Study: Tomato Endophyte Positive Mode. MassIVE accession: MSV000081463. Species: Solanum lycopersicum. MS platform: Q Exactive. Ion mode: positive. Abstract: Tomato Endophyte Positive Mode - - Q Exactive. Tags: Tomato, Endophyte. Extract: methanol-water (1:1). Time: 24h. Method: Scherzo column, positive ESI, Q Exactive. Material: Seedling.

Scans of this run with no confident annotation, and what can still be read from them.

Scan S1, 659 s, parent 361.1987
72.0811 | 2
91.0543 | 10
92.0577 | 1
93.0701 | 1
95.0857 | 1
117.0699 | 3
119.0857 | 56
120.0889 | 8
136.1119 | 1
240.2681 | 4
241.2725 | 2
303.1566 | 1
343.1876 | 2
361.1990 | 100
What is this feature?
Ion formula probably C19H30NaO5+. Estimated probability 0.65.
Structure candidates for C19H30O5 [M+Na]+, most likely first: Shiromodiol diacetate, CC(=O)OC1CC(C)=CCCC2(C)OC2C(OC(C)=O)C1C(C)C, p=10% | other, p=90%
Annotated peaks: m/z 361.1990 C19H30NaO5+ (precursor) | m/z 119.0857 C9H11+ | m/z 117.0699 C9H9+ | m/z 91.0543 C7H7+

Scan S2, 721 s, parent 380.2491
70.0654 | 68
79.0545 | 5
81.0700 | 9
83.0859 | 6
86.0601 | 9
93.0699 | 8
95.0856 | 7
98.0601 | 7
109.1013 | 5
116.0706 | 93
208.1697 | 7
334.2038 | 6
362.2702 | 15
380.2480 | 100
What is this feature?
Small ions: 116.0706 C5H10NO2+, 109.1013 C8H13+, 98.0601 C5H8NO+, 95.0856 C7H11+, 93.0699 C7H9+, 86.0601 C4H8NO+, 83.0859 C6H11+, 81.0700 C6H9+, 79.0545 C6H7+, 70.0654 C4H8N+. No confident formula. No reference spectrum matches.

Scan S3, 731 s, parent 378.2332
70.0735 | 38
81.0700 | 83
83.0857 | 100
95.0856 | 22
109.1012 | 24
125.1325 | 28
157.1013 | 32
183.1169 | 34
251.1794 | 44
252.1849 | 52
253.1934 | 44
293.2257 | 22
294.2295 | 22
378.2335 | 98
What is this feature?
Small ions: 157.1013 C12H13+, 125.1325 C9H17+, 109.1012 C8H13+, 95.0856 C7H11+, 83.0857 C6H11+, 81.0700 C6H9+. No confident formula. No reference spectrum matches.

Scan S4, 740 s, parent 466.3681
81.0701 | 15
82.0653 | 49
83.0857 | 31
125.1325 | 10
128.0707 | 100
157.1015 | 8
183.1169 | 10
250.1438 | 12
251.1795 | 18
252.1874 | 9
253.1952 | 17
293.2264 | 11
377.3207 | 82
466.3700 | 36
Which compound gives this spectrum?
Ranked ion formulas (unconfirmed): C31H48NO2+ (93% of fragment height). If C31H48NO2+: peaks explained: 377.3207 C28H41+, 293.2264 C22H29+, 253.1952 C19H25+, 251.1795 C19H23+, 183.1169 C14H15+, 157.1015 C12H13+, 128.0707 C6H10NO2+, 125.1325 C9H17+, 83.0857 C6H11+, 82.0653 C5H8N+, 81.0701 C6H9+. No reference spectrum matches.

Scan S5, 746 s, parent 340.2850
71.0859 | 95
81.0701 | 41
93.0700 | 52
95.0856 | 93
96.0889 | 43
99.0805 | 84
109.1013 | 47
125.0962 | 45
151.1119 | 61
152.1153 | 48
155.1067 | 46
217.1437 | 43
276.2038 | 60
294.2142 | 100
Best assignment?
Composition C20H38NO3+; not identified further. Estimated probability 0.91.
Annotated peaks: m/z 155.1067 C9H15O2+ | m/z 151.1119 C10H15O+ | m/z 125.0962 C8H13O+ | m/z 109.1013 C8H13+ | m/z 99.0805 C6H11O+ | m/z 95.0856 C7H11+ | m/z 93.0700 C7H9+ | m/z 81.0701 C6H9+ | m/z 71.0859 C5H11+

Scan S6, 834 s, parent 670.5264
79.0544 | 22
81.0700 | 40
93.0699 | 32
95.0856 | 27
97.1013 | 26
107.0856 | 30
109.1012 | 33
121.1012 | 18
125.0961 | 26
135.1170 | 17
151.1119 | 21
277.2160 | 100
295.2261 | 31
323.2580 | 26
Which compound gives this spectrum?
Ranked ion formulas (unconfirmed): C38H72NO8+ (100% of fragment height). If right, neutral C38H71NO8, [M+H]+. If C38H72NO8+: peaks explained: 323.2580 C20H35O3+, 295.2261 C18H31O3+, 277.2160 C18H29O2+, 151.1119 C10H15O+, 135.1170 C10H15+, 125.0961 C8H13O+, 121.1012 C9H13+, 109.1012 C8H13+, 107.0856 C8H11+, 97.1013 C7H13+, 95.0856 C7H11+, 93.0699 C7H9+, 81.0700 C6H9+, 79.0544 C6H7+. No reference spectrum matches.

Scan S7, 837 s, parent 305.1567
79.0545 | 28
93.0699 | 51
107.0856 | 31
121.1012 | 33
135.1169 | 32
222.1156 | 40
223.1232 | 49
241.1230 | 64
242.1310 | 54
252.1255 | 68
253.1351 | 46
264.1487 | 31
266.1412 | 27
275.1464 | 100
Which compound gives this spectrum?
Neutral losses: CH2O to 275.1464. Small ions: 135.1169 C10H15+, 121.1012 C9H13+, 107.0856 C8H11+, 93.0699 C7H9+, 79.0545 C6H7+. No confident formula. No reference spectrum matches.

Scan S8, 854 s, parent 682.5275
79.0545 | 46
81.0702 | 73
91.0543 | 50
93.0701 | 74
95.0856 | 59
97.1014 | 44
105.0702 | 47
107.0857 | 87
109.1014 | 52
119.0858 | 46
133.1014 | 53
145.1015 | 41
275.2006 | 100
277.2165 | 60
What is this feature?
Small ions: 145.1015 C11H13+, 133.1014 C10H13+, 119.0858 C9H11+, 109.1014 C8H13+, 107.0857 C8H11+, 105.0702 C8H9+, 97.1014 C7H13+, 95.0856 C7H11+, 93.0701 C7H9+, 91.0543 C7H7+, 81.0702 C6H9+, 79.0545 C6H7+. Ranked ion formulas (unconfirmed): C39H72NO8+ (100% of fragment height). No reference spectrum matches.

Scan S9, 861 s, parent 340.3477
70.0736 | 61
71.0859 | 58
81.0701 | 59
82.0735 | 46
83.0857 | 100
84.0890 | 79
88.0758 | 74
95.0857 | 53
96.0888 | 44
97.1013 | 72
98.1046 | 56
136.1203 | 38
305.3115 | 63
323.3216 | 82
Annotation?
Neutral losses: NH3 to 323.3216, H2O + NH3 to 305.3115. Small ions: 97.1013 C7H13+, 95.0857 C7H11+, 88.0758 C4H10NO+, 83.0857 C6H11+, 81.0701 C6H9+, 71.0859 C5H11+. No confident formula. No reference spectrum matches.

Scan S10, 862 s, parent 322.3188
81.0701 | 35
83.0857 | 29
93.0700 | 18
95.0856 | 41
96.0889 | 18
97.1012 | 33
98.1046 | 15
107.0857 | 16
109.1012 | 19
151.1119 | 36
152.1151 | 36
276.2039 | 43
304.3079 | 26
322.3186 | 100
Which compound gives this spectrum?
Composition C22H41O+; not identified further. What was isolated is the M+1 isotope of that ion. Estimated probability 0.94.

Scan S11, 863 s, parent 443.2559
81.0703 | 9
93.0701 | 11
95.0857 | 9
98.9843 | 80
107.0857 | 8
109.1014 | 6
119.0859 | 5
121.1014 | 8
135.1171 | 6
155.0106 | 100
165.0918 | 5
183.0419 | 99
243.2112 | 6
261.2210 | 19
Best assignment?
Ranked ion formulas (unconfirmed): C23H40O6P+ (100% of fragment height). If right, neutral C23H39O6P, [M+H]+. If C23H40O6P+: assigned ions: 261.2210 C18H29O+, 243.2112 C18H27+, 183.0419 C5H12O5P+, 165.0918 C10H13O2+, 155.0106 C3H8O5P+, 135.1171 C10H15+, 121.1014 C9H13+, 119.0859 C9H11+, 109.1014 C8H13+, 107.0857 C8H11+, 98.9843 H4O4P+, 95.0857 C7H11+, 93.0701 C7H9+, 81.0703 C6H9+. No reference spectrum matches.

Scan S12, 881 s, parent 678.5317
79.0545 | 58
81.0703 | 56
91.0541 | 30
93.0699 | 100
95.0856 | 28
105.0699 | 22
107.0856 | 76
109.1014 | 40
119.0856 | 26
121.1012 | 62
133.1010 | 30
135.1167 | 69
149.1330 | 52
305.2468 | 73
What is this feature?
Ranked ion formulas (unconfirmed): C40H72NO7+ (97% of fragment height). If right, neutral C40H71NO7, [M+H]+. If C40H72NO7+: peaks explained: 305.2468 C20H33O2+, 149.1330 C11H17+, 135.1167 C10H15+, 133.1010 C10H13+, 121.1012 C9H13+, 119.0856 C9H11+, 109.1014 C8H13+, 107.0856 C8H11+, 105.0699 C8H9+, 95.0856 C7H11+, 93.0699 C7H9+, 91.0541 C7H7+, 81.0703 C6H9+, 79.0545 C6H7+. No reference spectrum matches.

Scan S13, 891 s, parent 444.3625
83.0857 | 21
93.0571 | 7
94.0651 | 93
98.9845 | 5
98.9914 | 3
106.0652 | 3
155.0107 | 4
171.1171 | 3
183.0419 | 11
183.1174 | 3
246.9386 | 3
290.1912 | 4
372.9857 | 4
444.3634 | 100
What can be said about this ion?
Ranked ion formulas (unconfirmed): C32H46N+ (65% of fragment height). If C32H46N+: main product ions: 290.1912 C21H24N+, 94.0651 C6H8N+, 83.0857 C6H11+. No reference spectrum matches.

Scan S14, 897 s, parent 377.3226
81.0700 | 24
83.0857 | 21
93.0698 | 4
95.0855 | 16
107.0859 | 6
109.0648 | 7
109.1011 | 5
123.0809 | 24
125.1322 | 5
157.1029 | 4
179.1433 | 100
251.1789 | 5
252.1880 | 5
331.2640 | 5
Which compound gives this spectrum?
Small ions: 123.0809 C8H11O+, 109.1011 C8H13+, 109.0648 C7H9O+, 107.0859 C8H11+, 95.0855 C7H11+, 83.0857 C6H11+, 81.0700 C6H9+. No confident formula. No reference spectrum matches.

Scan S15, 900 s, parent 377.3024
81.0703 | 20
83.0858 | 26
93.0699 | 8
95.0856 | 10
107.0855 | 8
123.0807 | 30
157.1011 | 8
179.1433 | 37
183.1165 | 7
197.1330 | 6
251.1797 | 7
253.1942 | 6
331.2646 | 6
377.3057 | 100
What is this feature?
Ion formula probably C24H41O3+. Estimated probability 0.76.
Annotated peaks: m/z 377.3057 C24H41O3+ (precursor) | m/z 331.2646 C22H35O2+ (C2H6O lost) | m/z 197.1330 C15H17+ | m/z 183.1165 C14H15+ | m/z 179.1433 C12H19O+ | m/z 157.1011 C12H13+ | m/z 123.0807 C8H11O+ | m/z 107.0855 C8H11+ | m/z 95.0856 C7H11+ | m/z 93.0699 C7H9+ | m/z 83.0858 C6H11+ | m/z 81.0703 C6H9+
